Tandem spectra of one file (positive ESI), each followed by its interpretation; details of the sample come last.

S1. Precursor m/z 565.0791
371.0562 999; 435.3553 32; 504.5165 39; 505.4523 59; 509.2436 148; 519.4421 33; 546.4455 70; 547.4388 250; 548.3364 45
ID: Tentative composition C16H27N2O16P2+. It comes off at 34.3 min.

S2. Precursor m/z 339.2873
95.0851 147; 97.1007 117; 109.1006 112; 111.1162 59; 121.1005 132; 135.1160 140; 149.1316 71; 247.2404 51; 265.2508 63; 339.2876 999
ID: C21H39O3+; most likely C21H40O4 as [M+H-H2O]+. No structure assigned. It comes off at 34.4 min.
Peaks:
- 339.2876 = precursor
- 265.2508 = C18H33O+ (C3H6O2 lost)
- 247.2404 = C18H31+ (C3H8O3 lost)
- 149.1316 = C11H17+
- 135.1160 = C10H15+
- 121.1005 = C9H13+
- 111.1162 = C8H15+
- 109.1006 = C8H13+
- 97.1007 = C7H13+
- 95.0851 = C7H11+

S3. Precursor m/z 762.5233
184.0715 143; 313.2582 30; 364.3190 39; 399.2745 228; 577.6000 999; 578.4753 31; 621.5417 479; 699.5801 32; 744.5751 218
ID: Tentative composition C40H77NO10P+. Much of the strong signal is not assigned to this ion. It comes off at 34.5 min.

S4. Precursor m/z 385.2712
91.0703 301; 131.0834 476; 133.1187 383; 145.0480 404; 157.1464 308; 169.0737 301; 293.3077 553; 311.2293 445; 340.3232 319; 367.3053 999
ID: No formula scored well. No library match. It comes off at 34.6 min.

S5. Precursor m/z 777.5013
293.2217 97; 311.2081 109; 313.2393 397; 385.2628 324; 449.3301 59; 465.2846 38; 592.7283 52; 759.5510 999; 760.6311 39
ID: Tentative composition C44H74O9P+. Another ion of the same compound would help confirm this. Much of the strong signal is not assigned to this ion. It comes off at 34.7 min.

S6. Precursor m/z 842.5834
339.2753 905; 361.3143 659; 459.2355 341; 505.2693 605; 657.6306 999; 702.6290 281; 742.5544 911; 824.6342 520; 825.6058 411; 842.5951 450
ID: C46H85NO10P+; most likely C46H84NO10P as [M+H]+. No structure assigned. Likely class: Glycerophospholipids. A better scan would help confirm this. It comes off at 34.9 min.
Peaks:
- 842.5951 = precursor
- 459.2355 = C26H35O7+

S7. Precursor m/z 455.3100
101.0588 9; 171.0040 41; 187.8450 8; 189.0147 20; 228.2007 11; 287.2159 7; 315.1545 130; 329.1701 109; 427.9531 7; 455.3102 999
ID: [M+Na]+ of C27H44O4; a weak lead is CC(C)CCCCCCCOC(=O)c1ccccc1C(=O)OCCCCCCC(C)C or something close to it. Likely class: Benzene and substituted derivatives. It comes off at 35.1 min.
Chance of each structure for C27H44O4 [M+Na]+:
- 2-O-decyl 1-O-nonyl benzene-1,2-dicarboxylate, CCCCCCCCCCOC(=O)c1ccccc1C(=O)OCCCCCCCCC 0.30
- CC(C)CCCCCCCOC(=O)c1ccccc1C(=O)OCCCCCCC(C)C 0.12
- 1-O-decyl 2-O-(7-methyloctyl) benzene-1,2-dicarboxylate, CCCCCCCCCCOC(=O)c1ccccc1C(=O)OCCCCCCC(C)C 0.04
- 2-O-(8-methylnonyl) 1-O-nonyl benzene-1,2-dicarboxylate, CCCCCCCCCOC(=O)c1ccccc1C(=O)OCCCCCCCC(C)C 0.03
- something else 0.51
Peaks:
- 455.3102 = precursor
- 329.1701 = C18H26NaO4+
- 315.1545 = C17H24NaO4+
- 189.0147 = C8H6NaO4+
- 101.0588 = C5H9O2+

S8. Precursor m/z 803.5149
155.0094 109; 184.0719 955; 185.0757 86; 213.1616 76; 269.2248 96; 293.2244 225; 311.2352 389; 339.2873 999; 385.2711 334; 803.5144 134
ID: No formula scored well. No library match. It comes off at 35.3 min.

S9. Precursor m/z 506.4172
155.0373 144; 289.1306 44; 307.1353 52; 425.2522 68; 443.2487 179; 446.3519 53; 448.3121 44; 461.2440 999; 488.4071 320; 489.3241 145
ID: Tentative composition C31H56NO4+. Much of the strong signal is not assigned to this ion. It comes off at 35.5 min.

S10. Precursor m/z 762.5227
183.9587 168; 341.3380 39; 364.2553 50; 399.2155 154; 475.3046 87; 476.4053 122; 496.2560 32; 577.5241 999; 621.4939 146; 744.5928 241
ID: Tentative composition C40H77NO10P+. It comes off at 35.5 min.

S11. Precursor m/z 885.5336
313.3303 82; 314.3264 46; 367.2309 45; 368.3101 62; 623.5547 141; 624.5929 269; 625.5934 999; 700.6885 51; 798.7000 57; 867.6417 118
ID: Tentative composition C47H80O13P+. The selected precursor is its M+2 isotope peak. It comes off at 35.8 min.

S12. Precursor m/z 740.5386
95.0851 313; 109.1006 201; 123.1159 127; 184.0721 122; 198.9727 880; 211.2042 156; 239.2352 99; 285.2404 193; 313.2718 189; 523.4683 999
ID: Tentative composition C38H79NO10P+. It comes off at 35.9 min.
Peaks:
- 523.4683 = C33H63O4+
- 313.2718 = C19H37O3+
- 285.2404 = C17H33O3+
- 239.2352 = C16H31O+
- 211.2042 = C14H27O+
- 184.0721 = C5H15NO4P+
- 123.1159 = C9H15+
- 109.1006 = C8H13+
- 95.0851 = C7H11+

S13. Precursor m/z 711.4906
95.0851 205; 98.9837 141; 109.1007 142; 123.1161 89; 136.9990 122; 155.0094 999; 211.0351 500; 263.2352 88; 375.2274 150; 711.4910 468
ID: Candidate ion formulas, none certain: C40H72O8P+, score 0.66. The first would be C40H71O8P as [M+H]+. Assuming C40H72O8P+: main product ions: 375.2274 C19H36O5P+, 263.2352 C18H31O+, 211.0351 C6H12O6P+, 155.0094 C3H8O5P+, 136.9990 C3H6O4P+, 123.1161 C9H15+, 109.1007 C8H13+, 98.9837 H4O4P+, 95.0851 C7H11+. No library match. It comes off at 36.2 min.

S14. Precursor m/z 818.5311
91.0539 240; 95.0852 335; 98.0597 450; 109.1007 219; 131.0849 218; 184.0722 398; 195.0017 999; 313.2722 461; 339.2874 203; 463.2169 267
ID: Small ions: 131.0849 C10H11+, 109.1007 C8H13+, 98.0597 C5H8NO+, 95.0852 C7H11+, 91.0539 C7H7+. Possible markers: 91.0539 (benzyl or tropylium). No formula scored well. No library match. It comes off at 36.4 min.

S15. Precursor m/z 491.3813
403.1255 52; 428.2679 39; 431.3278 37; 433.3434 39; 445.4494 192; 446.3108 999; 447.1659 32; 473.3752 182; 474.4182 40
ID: Candidate ion formulas, none certain: C29H51N2O4+, score 0.11. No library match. It comes off at 36.5 min.

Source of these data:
Organism or sample type: Mus musculus
MS platform: LTQ Orbitrap Velos Pro
Sample: method: lipidomics LC-MS/MS positive mode, LTQ Orbitrap Velos Pro; time: 7 days; material: lung
Dataset: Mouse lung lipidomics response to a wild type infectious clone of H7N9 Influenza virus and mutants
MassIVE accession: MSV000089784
